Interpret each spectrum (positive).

Scan(spectrum_id="F1", precursor_mz=384.1842, z="1+", Mz=[67.0546, 70.0654, 79.0543, 81.0700, 84.0808, 88.0392, 89.0597, 91.0542, 93.0697, 95.0855, 105.0700, 107.0855, 114.0551, 119.0853, 121.1011, 133.0856, 142.0500, 160.0604], intensity=[44.9, 28.9, 37.9, 32.2, 26.9, 27.1, 56.8, 34.1, 30.9, 36.4, 29.2, 36.3, 58.7, 32.2, 24.2, 38.2, 34.4, 100.0], annotation=["C5H7+", "C4H8N+", "C6H7+", "C6H9+", "C5H10N+", "C3H6NO2+", "", "C7H7+", "C7H9+", "C7H11+", "C8H9+", "C8H11+", "C5H8NO2+", "C9H11+", "C9H13+", "", "C6H8NO3+", "C6H10NO4+"])
Call: Tentative composition C19H30NO5S+. This scan alone may not settle the call. Eluted at 247 s.

Scan(spectrum_id="F2", precursor_mz=367.1725, z="1+", Mz=[57.0703, 67.0545, 79.0543, 81.0700, 91.0542, 93.0698, 95.0855, 105.0698, 119.0855, 121.1011, 138.0549, 147.1168, 161.0597, 165.1273, 217.1223, 247.1302, 307.1508, 367.1723], intensity=[6.4, 7.2, 8.9, 14.5, 18.2, 13.0, 16.2, 24.0, 18.8, 12.1, 16.3, 31.7, 15.5, 8.0, 32.8, 10.3, 54.2, 100.0], annotation=["C4H9+", "C5H7+", "C6H7+", "C6H9+", "C7H7+", "C7H9+", "C7H11+", "C8H9+", "C9H11+", "C9H13+", "", "C11H15+", "C10H9O2+", "C11H17O+", "C14H17O2+", "C13H20NaO3+", "C15H24NaO5+ (C2H4O2 lost)", "precursor"])
Call: Tentative composition C17H28NaO7+. Eluted at 258 s.

Scan(spectrum_id="F3", precursor_mz=516.2990, z="1+", Mz=[73.0286, 81.0699, 87.0441, 89.0597, 93.0701, 95.0854, 103.0389, 107.0855, 126.0218, 129.0909, 133.0859, 159.1168, 177.1120, 213.1640, 227.1426, 319.2413, 337.2522, 462.2678], intensity=[27.9, 17.4, 34.5, 100.0, 11.4, 11.9, 10.9, 10.9, 32.3, 50.4, 58.3, 12.2, 15.1, 10.3, 10.6, 17.9, 24.7, 31.8], annotation=["C3H5O2+", "C6H9+", "C4H7O2+", "", "C7H9+", "C7H11+", "C4H7O3+", "C8H11+", "C2H8NO3S+", "C7H13O2+", "", "C12H15+", "", "C16H21+", "C16H19O+", "C24H31+", "C24H33O+", "C26H40NO4S+ (3 H2O lost)"])
Call: [M+H]+ of C26H45NO7S; probably Taurocholic acid, CC(CCC(=O)NCCS(=O)(=O)O)C1CCC2C3C(O)CC4CC(O)CCC4(C)C3CC(O)C12C or a near isomer. Likely class: Steroids and steroid derivatives. Eluted at 241 s.
Ranked candidates for C26H45NO7S [M+H]+: CC(CCC(=O)NCCS(=O)(=O)O)C1CCC2C3(O)CCC4CC(O)CCC4(C)C3CC(O)C12C 0.18; Taurocholic acid, CC(CCC(=O)NCCS(=O)(=O)O)C1CCC2C3C(O)CC4CC(O)CCC4(C)C3CC(O)C12C 0.07; taurohyocholic acid, CC(CCC(=O)NCCS(=O)(=O)O)C1CCC2C3C(O)C(O)C4CC(O)CCC4(C)C3CCC12C 0.04; other 0.71

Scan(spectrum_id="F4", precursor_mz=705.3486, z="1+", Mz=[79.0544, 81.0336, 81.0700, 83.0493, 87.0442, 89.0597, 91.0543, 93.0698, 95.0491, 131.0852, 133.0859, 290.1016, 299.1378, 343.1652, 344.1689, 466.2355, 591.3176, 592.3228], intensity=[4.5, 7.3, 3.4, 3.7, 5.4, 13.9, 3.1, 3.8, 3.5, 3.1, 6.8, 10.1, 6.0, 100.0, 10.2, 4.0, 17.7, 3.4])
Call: Small ions: 89.0597 C4H9O2+, 87.0442 C4H7O2+, 81.0336 C5H5O+. No formula scored well. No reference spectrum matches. Eluted at 284 s.

Scan(spectrum_id="F5", precursor_mz=389.2071, z="1+", Mz=[89.0597, 95.0855, 133.0859, 133.1010, 175.1116, 193.1219, 243.1492, 273.1594, 276.1375, 287.1386, 301.1540, 302.1595, 303.1662, 336.1591, 353.1859, 353.2475, 371.1961, 389.2067], intensity=[3.0, 2.1, 1.7, 2.6, 2.0, 2.0, 2.8, 5.5, 1.7, 2.7, 100.0, 18.8, 1.5, 1.9, 12.0, 2.5, 2.4, 12.7], annotation=["", "", "", "", "", "", "", "C16H21N2O2+", "", "", "C17H21N2O3+ (C4H8O2 lost)", "", "", "", "C21H25N2O3+ (2 H2O lost)", "", "", "precursor"])
Call: Tentative composition C21H29N2O5+. Eluted at 265 s.

Scan(spectrum_id="F6", precursor_mz=565.3849, z="1+", Mz=[70.0655, 73.0287, 81.0700, 83.0493, 87.0441, 89.0597, 93.0698, 95.0854, 105.0699, 107.0855, 112.0756, 133.0858, 159.1171, 175.1076, 177.1118, 319.2421, 337.2522, 511.3544], intensity=[31.0, 19.2, 21.5, 24.6, 33.4, 100.0, 14.2, 17.5, 15.5, 16.4, 66.9, 49.7, 13.4, 71.3, 18.3, 17.3, 27.5, 30.2], annotation=["C4H8N+", "C3H5O2+", "C6H9+", "C5H7O+", "C4H7O2+", "", "C7H9+", "C7H11+", "C8H9+", "C8H11+", "C6H10NO+", "", "C12H15+", "C7H15N2O3+", "", "", "", "C31H47N2O4+ (3 H2O lost)"])
Call: [M+H]+ of C31H52N2O7; probably N-acetyl-ornithine-CA, CC(=O)NCCCC(NC(=O)CCC(C)C1CCC2C3C(O)CC4CC(O)CCC4(C)C3CC(O)C12C)C(=O)O or a near isomer. Likely class: Steroids and steroid derivatives. Eluted at 263 s.

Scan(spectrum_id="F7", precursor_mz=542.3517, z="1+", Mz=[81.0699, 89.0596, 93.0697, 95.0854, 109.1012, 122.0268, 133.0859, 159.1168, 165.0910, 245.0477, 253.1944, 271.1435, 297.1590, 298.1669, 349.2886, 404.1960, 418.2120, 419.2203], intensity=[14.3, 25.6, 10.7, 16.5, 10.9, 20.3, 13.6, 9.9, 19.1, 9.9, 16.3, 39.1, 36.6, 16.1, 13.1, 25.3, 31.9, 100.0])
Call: Tentative composition C29H52NO6S+. This scan alone may not settle the call. Eluted at 269 s.

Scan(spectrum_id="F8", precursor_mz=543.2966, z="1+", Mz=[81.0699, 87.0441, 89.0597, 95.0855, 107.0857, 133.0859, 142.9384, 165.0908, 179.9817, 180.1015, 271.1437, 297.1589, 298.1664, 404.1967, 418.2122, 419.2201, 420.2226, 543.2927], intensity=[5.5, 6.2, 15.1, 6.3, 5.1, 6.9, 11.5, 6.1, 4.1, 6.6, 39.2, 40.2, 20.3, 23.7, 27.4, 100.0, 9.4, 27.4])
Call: Small ions: 107.0857 C8H11+, 95.0855 C7H11+, 89.0597 C4H9O2+, 87.0441 C4H7O2+, 81.0699 C6H9+. Commonly read as 89.0597 (polyethylene glycol unit), though other structures fit. No formula scored well. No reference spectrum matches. Eluted at 269 s.

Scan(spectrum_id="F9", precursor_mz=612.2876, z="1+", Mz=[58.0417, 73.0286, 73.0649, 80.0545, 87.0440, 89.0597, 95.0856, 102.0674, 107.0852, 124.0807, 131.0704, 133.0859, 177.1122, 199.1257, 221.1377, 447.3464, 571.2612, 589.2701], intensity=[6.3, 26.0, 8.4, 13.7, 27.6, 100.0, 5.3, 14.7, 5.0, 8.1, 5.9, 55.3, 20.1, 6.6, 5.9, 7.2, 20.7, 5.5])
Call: Small ions: 131.0704 C6H11O3+, 95.0856 C7H11+, 89.0597 C4H9O2+, 87.0440 C4H7O2+, 73.0649 C4H9O+, 73.0286 C3H5O2+. Commonly read as 89.0597 (polyethylene glycol unit), though other structures fit. No formula scored well. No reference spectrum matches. Eluted at 260 s.

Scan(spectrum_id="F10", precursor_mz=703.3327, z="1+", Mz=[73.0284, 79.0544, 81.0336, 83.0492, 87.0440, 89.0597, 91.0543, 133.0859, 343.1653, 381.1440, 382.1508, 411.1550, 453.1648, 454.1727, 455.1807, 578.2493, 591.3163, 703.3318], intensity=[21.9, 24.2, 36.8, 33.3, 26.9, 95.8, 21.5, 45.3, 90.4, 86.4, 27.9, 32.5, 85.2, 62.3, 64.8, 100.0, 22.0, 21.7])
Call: Small ions: 91.0543 C7H7+, 89.0597 C4H9O2+, 87.0440 C4H7O2+, 83.0492 C5H7O+, 81.0336 C5H5O+, 79.0544 C6H7+, 73.0284 C3H5O2+. Commonly read as 91.0543 (benzyl or tropylium), 89.0597 (polyethylene glycol unit), though other structures fit. No formula scored well. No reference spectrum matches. Eluted at 277 s.

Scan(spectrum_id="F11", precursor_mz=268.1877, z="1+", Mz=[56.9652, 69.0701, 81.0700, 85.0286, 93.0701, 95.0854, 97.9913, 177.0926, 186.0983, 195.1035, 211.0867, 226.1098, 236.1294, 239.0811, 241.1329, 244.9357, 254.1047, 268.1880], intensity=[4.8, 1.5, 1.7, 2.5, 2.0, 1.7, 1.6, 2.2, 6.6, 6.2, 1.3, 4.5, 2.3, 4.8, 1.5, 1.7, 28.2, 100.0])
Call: Ion formula C13H27NNaO3+; adduct and structure open. Another ion of the same compound would help confirm this. Eluted at 279 s.

Scan(spectrum_id="F12", precursor_mz=759.2850, z="1+", Mz=[79.0543, 81.0336, 81.0700, 83.0492, 89.0597, 91.0542, 93.0698, 95.0491, 95.0854, 105.0699, 107.0491, 131.0853, 133.0858, 279.1124, 297.1226, 299.1372, 339.1342, 583.2524], intensity=[24.8, 32.7, 12.7, 22.7, 31.3, 16.3, 11.8, 14.9, 11.7, 12.6, 9.5, 16.7, 15.6, 10.4, 100.0, 9.7, 20.9, 11.6], annotation=["C6H7+", "C5H5O+", "C6H9+", "C5H7O+", "C4H9O2+", "C7H7+", "C7H9+", "C6H7O+", "C7H11+", "C8H9+", "C7H7O+", "C10H11+", "", "C17H15N2O2+", "C17H17N2O3+", "", "C19H19N2O4+", ""])
Call: Tentative composition C39H43N4O12+. Eluted at 277 s.

Scan(spectrum_id="F13", precursor_mz=360.1838, z="1+", Mz=[67.0545, 79.0543, 81.0699, 83.0856, 88.0394, 91.0542, 93.0699, 95.0854, 105.0699, 107.0853, 109.1011, 119.0855, 121.1011, 133.1010, 135.1167, 147.1171, 161.1327, 341.2460], intensity=[48.3, 46.6, 74.0, 41.6, 52.3, 40.2, 74.3, 100.0, 56.9, 85.3, 56.1, 63.8, 53.9, 57.6, 52.7, 56.2, 55.6, 41.0], annotation=["C5H7+", "C6H7+", "C6H9+", "C6H11+", "C3H6NO2+", "C7H7+", "C7H9+", "C7H11+", "C8H9+", "C8H11+", "C8H13+", "C9H11+", "C9H13+", "", "C10H15+", "C11H15+", "C12H17+", ""])
Call: Tentative composition C17H30NO5S+. Another ion of the same compound would help confirm this. Eluted at 271 s.

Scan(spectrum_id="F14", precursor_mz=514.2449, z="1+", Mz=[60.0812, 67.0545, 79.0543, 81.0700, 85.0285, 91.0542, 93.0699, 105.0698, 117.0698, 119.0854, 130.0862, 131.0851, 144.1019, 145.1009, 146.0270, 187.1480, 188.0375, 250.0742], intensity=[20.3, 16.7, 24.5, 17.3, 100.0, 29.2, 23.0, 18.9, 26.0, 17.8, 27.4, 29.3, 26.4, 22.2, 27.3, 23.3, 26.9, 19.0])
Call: Small ions: 145.1009 C11H13+, 144.1019 C7H14NO2+, 131.0851 C10H11+, 130.0862 C6H12NO2+, 119.0854 C9H11+, 117.0698 C9H9+, 105.0698 C8H9+, 93.0699 C7H9+, 91.0542 C7H7+, 85.0285 C4H5O2+, 81.0700 C6H9+, 79.0543 C6H7+, 67.0545 C5H7+, 60.0812 C3H10N+. Commonly read as 91.0542 (benzyl or tropylium), 85.0285 (the acylcarnitine marker), though other structures fit. Ranked ion formulas (unconfirmed): C25H40NO8S+ (100% of fragment height). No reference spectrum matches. Eluted at 283 s.

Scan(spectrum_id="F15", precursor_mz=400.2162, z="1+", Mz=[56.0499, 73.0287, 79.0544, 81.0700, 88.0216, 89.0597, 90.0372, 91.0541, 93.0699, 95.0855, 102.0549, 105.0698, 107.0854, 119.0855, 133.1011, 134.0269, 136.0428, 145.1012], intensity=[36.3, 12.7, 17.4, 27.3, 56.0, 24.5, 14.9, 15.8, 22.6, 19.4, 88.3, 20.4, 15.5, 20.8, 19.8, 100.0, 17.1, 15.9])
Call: Small ions: 145.1012 C11H13+, 119.0855 C9H11+, 107.0854 C8H11+, 105.0698 C8H9+, 102.0549 C4H8NO2+, 95.0855 C7H11+, 93.0699 C7H9+, 91.0541 C7H7+, 89.0597 C4H9O2+, 81.0700 C6H9+, 79.0544 C6H7+, 73.0287 C3H5O2+, 56.0499 C3H6N+. Commonly read as 91.0541 (benzyl or tropylium), 89.0597 (polyethylene glycol unit), though other structures fit. Ranked ion formulas (unconfirmed): C20H34NO5S+ (100% of fragment height). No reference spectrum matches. Eluted at 239 s.

Scan(spectrum_id="F16", precursor_mz=557.2891, z="1+", Mz=[60.0812, 81.0700, 85.0285, 87.0441, 89.0598, 91.0541, 93.0699, 119.0855, 126.0219, 131.0855, 133.0858, 133.1010, 142.9384, 144.1019, 145.1011, 148.0038, 432.2737, 557.2908], intensity=[37.0, 17.6, 100.0, 15.2, 42.3, 20.3, 20.4, 26.9, 65.9, 18.2, 21.9, 16.6, 50.0, 34.8, 22.1, 30.3, 33.3, 76.5], annotation=["C3H10N+", "C6H9+", "C4H5O2+", "C4H7O2+", "", "C7H7+", "C7H9+", "C9H11+", "C2H8NO3S+", "C10H11+", "", "", "", "C7H14NO2+", "C11H13+", "", "C25H38NO5+", "precursor"])
Call: Tentative composition C27H45N2O8S+. Eluted at 247 s.
Ranked candidates for C27H44N2O8S [M+H]+: C[N+](C)(C)CC(CC(=O)[O-])OC(=O)CCCCC=CCC=CCC=CCC=CCC(=O)NCCS(=O)(=O)O (in silico) 0.12; other 0.88

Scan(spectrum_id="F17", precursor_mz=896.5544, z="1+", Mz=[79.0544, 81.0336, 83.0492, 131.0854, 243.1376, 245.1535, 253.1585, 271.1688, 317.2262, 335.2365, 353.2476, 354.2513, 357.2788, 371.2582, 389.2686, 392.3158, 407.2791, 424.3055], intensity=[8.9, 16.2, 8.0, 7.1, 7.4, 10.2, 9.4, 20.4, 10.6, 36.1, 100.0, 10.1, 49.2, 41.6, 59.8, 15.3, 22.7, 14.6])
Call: Small ions: 131.0854 C10H11+, 83.0492 C5H7O+, 81.0336 C5H5O+, 79.0544 C6H7+. No formula scored well. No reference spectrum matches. Eluted at 275 s.

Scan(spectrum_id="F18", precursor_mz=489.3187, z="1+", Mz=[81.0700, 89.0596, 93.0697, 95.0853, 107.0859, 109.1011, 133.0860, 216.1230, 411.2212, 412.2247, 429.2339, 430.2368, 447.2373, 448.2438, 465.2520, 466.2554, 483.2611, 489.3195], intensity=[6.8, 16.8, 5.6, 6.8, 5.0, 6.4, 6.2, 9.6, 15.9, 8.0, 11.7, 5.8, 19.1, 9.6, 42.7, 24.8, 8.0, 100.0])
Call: Tentative composition C27H46NaO6+. This scan alone may not settle the call. Eluted at 255 s.

Scan(spectrum_id="F19", precursor_mz=451.3416, z="1+", Mz=[81.0700, 89.0597, 93.0698, 95.0855, 105.0697, 107.0855, 115.0755, 119.0856, 133.1012, 147.1169, 175.1117, 176.1154, 193.1224, 253.1948, 281.2265, 379.2996, 397.3104, 415.3218], intensity=[38.3, 56.8, 50.0, 72.8, 46.0, 52.7, 54.3, 33.4, 100.0, 53.0, 66.6, 31.1, 60.5, 73.3, 29.6, 33.1, 53.7, 56.9], annotation=["C6H9+", "", "C7H9+", "C7H11+", "C8H9+", "C8H11+", "C6H11O2+", "C9H11+", "", "C11H15+", "C12H15O+", "", "C12H17O2+", "", "", "C27H39O+ (H8O4 lost)", "C27H41O2+ (3 H2O lost)", "C27H43O3+ (2 H2O lost)"])
Call: C27H47O5+; most likely C27H46O5 as [M+H]+. No structure assigned. Eluted at 270 s.

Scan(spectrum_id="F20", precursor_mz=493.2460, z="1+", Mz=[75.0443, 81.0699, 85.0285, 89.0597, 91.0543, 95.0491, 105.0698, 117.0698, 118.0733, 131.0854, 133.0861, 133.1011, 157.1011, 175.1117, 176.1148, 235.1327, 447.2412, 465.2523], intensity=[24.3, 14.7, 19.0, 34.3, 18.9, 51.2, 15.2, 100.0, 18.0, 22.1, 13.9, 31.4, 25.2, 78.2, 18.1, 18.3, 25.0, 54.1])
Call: Losses from the precursor: CO to 465.2523, CH2O2 to 447.2412. Small ions: 157.1011 C12H13+, 131.0854 C10H11+, 117.0698 C9H9+, 105.0698 C8H9+, 95.0491 C6H7O+, 91.0543 C7H7+, 89.0597 C4H9O2+, 85.0285 C4H5O2+, 81.0699 C6H9+, 75.0443 C3H7O2+. Commonly read as 91.0543 (benzyl or tropylium), 89.0597 (polyethylene glycol unit), though other structures fit. No formula scored well. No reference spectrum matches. Eluted at 263 s.

Scan(spectrum_id="F21", precursor_mz=612.3745, z="1+", Mz=[73.0286, 80.0544, 81.0699, 84.0444, 87.0441, 89.0597, 95.0855, 102.0674, 107.0855, 109.1011, 124.0808, 126.0549, 133.0860, 138.0549, 168.0654, 177.1122, 204.0866, 381.3162], intensity=[31.5, 13.8, 9.0, 17.4, 27.8, 100.0, 9.4, 14.3, 8.4, 8.0, 10.1, 76.1, 54.1, 23.6, 9.7, 22.7, 72.8, 10.5], annotation=["C3H5O2+", "", "C6H9+", "C4H6NO+", "C4H7O2+", "C4H9O2+", "C7H11+", "", "C8H11+", "C8H13+", "", "C6H8NO2+", "", "C7H8NO2+", "C8H10NO3+", "C8H17O4+", "C8H14NO5+", "C27H41O+"])
Call: C32H54NO10+; most likely C32H53NO10 as [M+H]+. No structure assigned. Likely class: Steroids and steroid derivatives. This scan alone may not settle the call. Eluted at 282 s.
Ranked candidates for C32H53NO10 [M+H]+: CC(=O)NC1C(OC2CCC3(C)C(C2)C(O)C(O)C2C4CCC(C(C)CCC(=O)O)C4(C)CCC23)OC(CO)C(O)C1O 0.14; CC(=O)NC1C(OC2CCC3(C)C(C2)CC(O)C2C3CC(O)C3(C)C(C(C)CCC(=O)O)CCC23)OC(CO)C(O)C1O 0.09; CC(=O)NC1C(OC2C(O)C3C4CCC(C(C)CCC(=O)O)C4(C)CCC3C3(C)CCC(O)CC23)OC(CO)C(O)C1O (in silico) 0.05; other 0.72

Scan(spectrum_id="F22", precursor_mz=570.3459, z="1+", Mz=[81.0700, 85.0285, 89.0597, 93.0698, 95.0855, 107.0855, 122.0270, 133.0861, 133.1010, 145.1010, 147.1168, 159.1165, 161.1327, 201.1636, 253.1947, 516.3097, 534.3238, 552.3352], intensity=[59.2, 55.8, 100.0, 59.2, 75.9, 69.2, 90.7, 53.8, 56.0, 51.7, 52.0, 62.9, 60.7, 58.3, 51.3, 52.4, 97.3, 74.2], annotation=["C6H9+", "C4H5O2+", "", "C7H9+", "C7H11+", "C8H11+", "C3H8NO2S+", "", "", "C11H13+", "C11H15+", "C12H15+", "C12H17+", "C15H21+", "C19H25+", "C27H48O7S+•", "C30H48NO5S+ (2 H2O lost)", "C30H50NO6S+ (H2O lost)"])
Call: C30H52NO7S+; most likely C30H51NO7S as [M+H]+. No structure assigned. Eluted at 278 s.

Scan(spectrum_id="F23", precursor_mz=962.5308, z="1+", Mz=[79.0544, 81.0336, 81.0700, 83.0493, 95.0855, 135.1167, 147.1168, 161.1324, 175.1481, 189.1635, 215.1793, 275.2001, 339.2681, 357.2788, 358.2823, 375.2892, 392.3159, 393.3195], intensity=[3.2, 5.8, 4.4, 3.0, 2.9, 4.0, 3.2, 3.8, 4.4, 2.8, 3.3, 3.4, 4.2, 100.0, 10.4, 6.1, 33.1, 3.5], annotation=["", "C5H5O+", "C6H9+", "", "", "C10H15+", "", "", "C13H19+", "", "", "", "C24H35O+", "C24H37O2+", "", "C24H39O3+", "C24H42NO3+", ""])
Call: Tentative composition C48H84NO14S2+. Another ion of the same compound would help confirm this. Eluted at 273 s.

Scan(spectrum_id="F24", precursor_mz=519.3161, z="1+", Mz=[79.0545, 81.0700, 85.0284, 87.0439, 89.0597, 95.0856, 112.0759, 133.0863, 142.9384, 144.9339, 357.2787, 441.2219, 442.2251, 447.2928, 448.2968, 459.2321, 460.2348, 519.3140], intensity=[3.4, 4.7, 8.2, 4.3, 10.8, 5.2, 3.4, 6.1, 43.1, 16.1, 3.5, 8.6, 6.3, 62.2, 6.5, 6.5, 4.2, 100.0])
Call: Tentative composition C24H48NaO10+. This scan alone may not settle the call. Eluted at 273 s.

Scan(spectrum_id="F25", precursor_mz=471.2201, z="1+", Mz=[59.0496, 73.0286, 73.0650, 79.0543, 80.0545, 81.0700, 87.0441, 89.0597, 93.0698, 101.0597, 102.0675, 107.0853, 133.0858, 137.0628, 177.1121, 351.1779, 411.1978, 471.2174], intensity=[10.2, 37.4, 8.0, 7.9, 16.1, 9.8, 18.3, 100.0, 8.6, 9.7, 14.5, 9.4, 50.4, 8.7, 16.5, 8.6, 13.7, 31.5], annotation=["C3H7O+", "C3H5O2+", "C4H9O+", "C6H7+", "", "C6H9+", "C4H7O2+", "C4H9O2+", "C7H9+", "C5H9O2+", "", "C8H11+", "", "", "C8H17O4+", "C17H28NaO6+", "C19H32NaO8+ (C2H4O2 lost)", "precursor"])
Call: Tentative composition C21H36NaO10+. Another ion of the same compound would help confirm this. Eluted at 246 s.

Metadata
Species: Homo sapiens
MS platform: Q Exactive
Study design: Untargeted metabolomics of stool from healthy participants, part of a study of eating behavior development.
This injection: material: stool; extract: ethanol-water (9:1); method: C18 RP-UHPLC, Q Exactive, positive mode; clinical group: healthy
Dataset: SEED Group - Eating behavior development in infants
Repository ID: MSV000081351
